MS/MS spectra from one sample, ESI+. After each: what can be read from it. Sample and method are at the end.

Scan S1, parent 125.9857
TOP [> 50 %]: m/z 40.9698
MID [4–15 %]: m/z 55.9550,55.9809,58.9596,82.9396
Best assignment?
Reads as inorganic or metal-containing ion. A better scan would help confirm this. Retention time: 200 s.

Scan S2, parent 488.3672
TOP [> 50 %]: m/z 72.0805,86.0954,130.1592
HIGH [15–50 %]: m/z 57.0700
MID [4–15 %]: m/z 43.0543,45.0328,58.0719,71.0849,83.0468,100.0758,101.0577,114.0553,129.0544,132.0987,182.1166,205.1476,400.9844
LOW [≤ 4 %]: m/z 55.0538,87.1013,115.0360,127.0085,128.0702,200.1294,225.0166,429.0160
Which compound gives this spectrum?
Fragments with one fitting formula: 130.1592 C8H20N+, 114.0553 C5H8NO2+, 86.0954 C5H12N+, 72.0805 C4H10N+, 71.0849 C5H11+, 57.0700 C4H9+, 43.0543 C3H7+. Possible markers: 86.0954 (leucine or isoleucine immonium). Candidate ion formulas, none certain: C25H50N3O6+, score 0.15. Retention time: 185 s.

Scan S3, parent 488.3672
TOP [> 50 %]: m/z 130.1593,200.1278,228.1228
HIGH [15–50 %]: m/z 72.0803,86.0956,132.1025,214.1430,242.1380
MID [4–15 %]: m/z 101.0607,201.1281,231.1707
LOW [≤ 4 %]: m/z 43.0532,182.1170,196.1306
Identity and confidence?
Fragments with one fitting formula: 132.1025 C6H14NO2+, 130.1593 C8H20N+, 101.0607 C5H9O2+, 86.0956 C5H12N+, 72.0803 C4H10N+. Possible markers: 86.0956 (leucine or isoleucine immonium). Candidate ion formulas, none certain: C25H50N3O6+, score 0.21. Retention time: 185 s.

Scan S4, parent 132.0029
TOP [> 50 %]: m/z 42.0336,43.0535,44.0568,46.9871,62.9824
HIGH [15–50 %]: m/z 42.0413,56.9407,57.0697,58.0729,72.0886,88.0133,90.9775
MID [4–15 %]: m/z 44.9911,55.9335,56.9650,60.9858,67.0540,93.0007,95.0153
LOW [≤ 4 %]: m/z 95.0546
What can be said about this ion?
Likely salt cluster ion: C3H4NO2Na2+. A better scan would help confirm this. Retention time: 192 s.

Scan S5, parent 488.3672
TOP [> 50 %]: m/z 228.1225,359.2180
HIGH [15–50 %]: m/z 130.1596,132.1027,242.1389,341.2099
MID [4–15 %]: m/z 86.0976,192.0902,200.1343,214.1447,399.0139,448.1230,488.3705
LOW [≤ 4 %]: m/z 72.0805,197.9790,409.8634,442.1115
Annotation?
Fragments with one fitting formula: 132.1027 C6H14NO2+, 130.1596 C8H20N+. Candidate ion formulas, none certain: C25H50N3O6+, score 0.16. Retention time: 185 s.

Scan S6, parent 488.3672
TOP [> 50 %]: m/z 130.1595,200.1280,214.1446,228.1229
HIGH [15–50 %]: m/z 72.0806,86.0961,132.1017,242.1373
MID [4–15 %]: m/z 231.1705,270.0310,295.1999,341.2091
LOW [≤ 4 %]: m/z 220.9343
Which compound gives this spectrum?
Fragments with one fitting formula: 130.1595 C8H20N+, 86.0961 C5H12N+, 72.0806 C4H10N+. Possible markers: 86.0961 (leucine or isoleucine immonium). Candidate ion formulas, none certain: C25H50N3O6+, score 0.14. Retention time: 189 s.

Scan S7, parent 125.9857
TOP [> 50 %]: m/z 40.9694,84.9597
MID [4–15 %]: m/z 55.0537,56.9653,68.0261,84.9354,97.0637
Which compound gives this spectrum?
Reads as inorganic or metal-containing ion. Retention time: 192 s.

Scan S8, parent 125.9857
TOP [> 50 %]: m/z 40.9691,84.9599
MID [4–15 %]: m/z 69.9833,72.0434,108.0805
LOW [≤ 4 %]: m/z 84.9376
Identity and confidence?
Reads as inorganic or metal-containing ion. Retention time: 200 s.

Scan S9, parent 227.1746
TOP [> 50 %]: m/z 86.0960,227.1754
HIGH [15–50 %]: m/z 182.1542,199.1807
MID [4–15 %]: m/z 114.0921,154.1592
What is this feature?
[M+H]+ of C12H22N2O2; a weak lead is Cyclo(L-leucyl-leucyl), CC(C)CC1NC(=O)C(CC(C)C)NC1=O or something close to it. Likely class: Carboxylic acids and derivatives. Retention time: 191 s.
Chance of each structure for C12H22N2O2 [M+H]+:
  Cyclo(L-leucyl-leucyl), CC(C)CC1NC(=O)C(CC(C)C)NC1=O: 51%
  Cyclo-(Leu-Ile), CCC(C)C1N=C(O)C(CC(C)C)N=C1O: 4%
  something else: 45%
Peak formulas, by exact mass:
  86.0960: C5H12N+
  114.0921: C6H12NO+
  154.1592: C10H20N+ (C2H3NO2 lost)
  182.1542: C11H20NO+ (CH3NO lost)
  199.1807: C11H23N2O+ (CO lost)
  227.1754: C12H23N2O2+ precursor

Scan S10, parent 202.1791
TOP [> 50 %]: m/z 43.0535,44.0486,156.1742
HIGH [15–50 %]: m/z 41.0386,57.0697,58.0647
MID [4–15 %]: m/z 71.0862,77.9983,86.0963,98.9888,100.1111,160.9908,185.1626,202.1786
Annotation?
[M+H]+ of C11H23NO2; best candidate, uncertain: CCCCCC(CC)NC(C)C(=O)O. Likely class: Carboxylic acids and derivatives. Retention time: 189 s.
Chance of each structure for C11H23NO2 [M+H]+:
  CCCCCC(CC)NC(C)C(=O)O: 50%
  2-(octylamino)propanoic acid, CCCCCCCCNC(C)C(=O)O: 8%
  2-(octan-2-ylamino)propanoic acid, CCCCCCC(C)NC(C)C(=O)O: 6%
  something else: 36%
Peak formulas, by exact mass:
  41.0386: C3H5+
  43.0535: C3H7+
  44.0486: C2H6N+
  57.0697: C4H9+
  58.0647: C3H8N+
  71.0862: C5H11+
  86.0963: C5H12N+
  100.1111: C6H14N+
  156.1742: C10H22N+ (CH2O2 lost)
  202.1786: C11H24NO2+ precursor

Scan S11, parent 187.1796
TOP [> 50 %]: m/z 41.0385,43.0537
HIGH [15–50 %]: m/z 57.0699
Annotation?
C10H23N2O+; most likely C10H22N2O as [M+H]+. No structure assigned. Retention time: 199 s.
Peak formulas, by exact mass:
  41.0385: C3H5+
  43.0537: C3H7+
  57.0699: C4H9+

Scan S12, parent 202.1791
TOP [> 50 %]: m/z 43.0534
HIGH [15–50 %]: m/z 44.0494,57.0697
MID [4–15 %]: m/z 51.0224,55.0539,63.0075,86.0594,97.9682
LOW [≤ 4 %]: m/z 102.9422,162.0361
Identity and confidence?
[M+H]+ of C11H23NO2; best candidate, uncertain: CCCCCC(CC)NC(C)C(=O)O. Retention time: 189 s.
Chance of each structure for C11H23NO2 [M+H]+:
  CCCCCC(CC)NC(C)C(=O)O: 52%
  2-(octylamino)propanoic acid, CCCCCCCCNC(C)C(=O)O: 8%
  2-(octan-2-ylamino)propanoic acid, CCCCCCC(C)NC(C)C(=O)O: 6%
  something else: 34%
Peak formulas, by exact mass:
  43.0534: C3H7+
  44.0494: C2H6N+
  51.0224: C4H3+
  55.0539: C4H7+
  57.0697: C4H9+
  86.0594: C4H8NO+

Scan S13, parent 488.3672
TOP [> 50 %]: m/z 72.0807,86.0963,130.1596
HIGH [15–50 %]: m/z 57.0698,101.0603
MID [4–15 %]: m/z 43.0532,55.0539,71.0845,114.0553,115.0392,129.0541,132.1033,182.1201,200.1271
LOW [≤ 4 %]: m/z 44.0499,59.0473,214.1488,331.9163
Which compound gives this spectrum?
Fragments with one fitting formula: 130.1596 C8H20N+, 115.0392 C5H7O3+, 114.0553 C5H8NO2+, 101.0603 C5H9O2+, 86.0963 C5H12N+, 72.0807 C4H10N+, 71.0845 C5H11+, 57.0698 C4H9+, 55.0539 C4H7+, 43.0532 C3H7+. Possible markers: 86.0963 (leucine or isoleucine immonium). Candidate ion formulas, none certain: C25H50N3O6+, score 0.17. Retention time: 189 s.

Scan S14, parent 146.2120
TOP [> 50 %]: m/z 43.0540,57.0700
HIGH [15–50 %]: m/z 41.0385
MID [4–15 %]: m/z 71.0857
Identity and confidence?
Unassigned. Retention time: 195 s.

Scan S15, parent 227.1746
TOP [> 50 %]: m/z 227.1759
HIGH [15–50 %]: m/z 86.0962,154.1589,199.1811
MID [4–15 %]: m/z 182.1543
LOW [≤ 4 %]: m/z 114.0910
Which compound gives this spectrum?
[M+H]+ of C12H22N2O2; a weak lead is Cyclo(L-leucyl-leucyl), CC(C)CC1NC(=O)C(CC(C)C)NC1=O or something close to it. Likely class: Carboxylic acids and derivatives. Retention time: 186 s.
Chance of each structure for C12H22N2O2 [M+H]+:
  Cyclo(L-leucyl-leucyl), CC(C)CC1NC(=O)C(CC(C)C)NC1=O: 51%
  Cyclo-(Leu-Ile), CCC(C)C1N=C(O)C(CC(C)C)N=C1O: 4%
  something else: 45%
Peak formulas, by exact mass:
  86.0962: C5H12N+
  114.0910: C6H12NO+
  154.1589: C10H20N+ (C2H3NO2 lost)
  182.1543: C11H20NO+ (CH3NO lost)
  199.1811: C11H23N2O+ (CO lost)
  227.1759: C12H23N2O2+ precursor

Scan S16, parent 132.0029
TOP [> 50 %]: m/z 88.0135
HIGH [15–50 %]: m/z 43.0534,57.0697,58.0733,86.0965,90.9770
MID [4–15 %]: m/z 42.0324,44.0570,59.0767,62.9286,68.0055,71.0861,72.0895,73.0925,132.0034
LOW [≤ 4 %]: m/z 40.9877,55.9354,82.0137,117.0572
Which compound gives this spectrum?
Likely salt cluster ion: C3H4NO2Na2+. A better scan would help confirm this. Retention time: 192 s.

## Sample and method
Acquired on: 6540 Q-TOF LC/MS
Run type: blank
Data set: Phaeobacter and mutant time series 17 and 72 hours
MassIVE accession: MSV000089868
